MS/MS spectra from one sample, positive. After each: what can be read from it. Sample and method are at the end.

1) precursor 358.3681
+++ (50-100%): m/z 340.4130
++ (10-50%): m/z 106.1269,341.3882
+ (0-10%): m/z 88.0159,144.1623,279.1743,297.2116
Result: Tentative composition C22H48NO2+. Some main peaks are unassigned, so the spectrum may be mixed. tR 1724 s.

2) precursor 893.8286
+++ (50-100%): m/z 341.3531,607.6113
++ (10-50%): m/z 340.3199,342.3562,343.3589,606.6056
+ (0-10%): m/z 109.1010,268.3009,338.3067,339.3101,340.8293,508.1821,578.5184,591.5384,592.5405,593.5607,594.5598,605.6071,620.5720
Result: Tentative composition C55H109N2O6+. This ion alone may not settle the call. tR 1724 s.

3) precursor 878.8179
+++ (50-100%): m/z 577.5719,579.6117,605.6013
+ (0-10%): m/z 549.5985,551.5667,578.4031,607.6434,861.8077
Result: Tentative composition C55H108NO6+. tR 1725 s.

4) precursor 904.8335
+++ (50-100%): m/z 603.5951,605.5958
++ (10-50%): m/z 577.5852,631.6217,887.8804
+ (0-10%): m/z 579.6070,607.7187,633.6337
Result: Tentative composition C57H110NO6+. This scan alone may not settle the call. tR 1725 s.

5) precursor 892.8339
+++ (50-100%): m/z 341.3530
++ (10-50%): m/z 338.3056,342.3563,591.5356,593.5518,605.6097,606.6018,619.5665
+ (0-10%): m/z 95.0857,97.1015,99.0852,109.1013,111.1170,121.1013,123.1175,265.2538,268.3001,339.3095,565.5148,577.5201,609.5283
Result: The ion is C56H110NO6+. tR 1729 s.

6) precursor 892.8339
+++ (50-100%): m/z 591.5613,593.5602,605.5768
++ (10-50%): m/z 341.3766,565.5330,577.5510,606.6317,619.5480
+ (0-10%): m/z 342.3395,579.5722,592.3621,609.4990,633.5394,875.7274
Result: The ion is C56H110NO6+. Likely class: Glycerolipids. This scan alone may not settle the call. Confidence 0.98. tR 1729 s.

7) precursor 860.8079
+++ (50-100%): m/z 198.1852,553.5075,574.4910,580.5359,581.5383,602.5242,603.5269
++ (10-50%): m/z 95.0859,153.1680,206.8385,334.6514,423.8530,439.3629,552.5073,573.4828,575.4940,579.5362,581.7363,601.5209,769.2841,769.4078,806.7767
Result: Tentative composition C55H106NO5+. tR 1730 s.

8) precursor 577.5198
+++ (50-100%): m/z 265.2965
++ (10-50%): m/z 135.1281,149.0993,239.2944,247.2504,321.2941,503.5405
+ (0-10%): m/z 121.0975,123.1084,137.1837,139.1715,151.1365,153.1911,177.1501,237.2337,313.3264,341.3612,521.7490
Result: The ion is C37H69O4+. This scan alone may not settle the call. Some main peaks are unassigned, so the spectrum may be mixed. tR 1731 s.

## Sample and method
Organism or sample type: Homo sapiens
MS platform: LTQ Orbitrap Velos
Study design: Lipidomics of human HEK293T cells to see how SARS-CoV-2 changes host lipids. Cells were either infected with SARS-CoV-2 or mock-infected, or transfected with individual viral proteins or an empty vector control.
Strain: HEK293T
Material: cells
Time: 48 h
Dataset: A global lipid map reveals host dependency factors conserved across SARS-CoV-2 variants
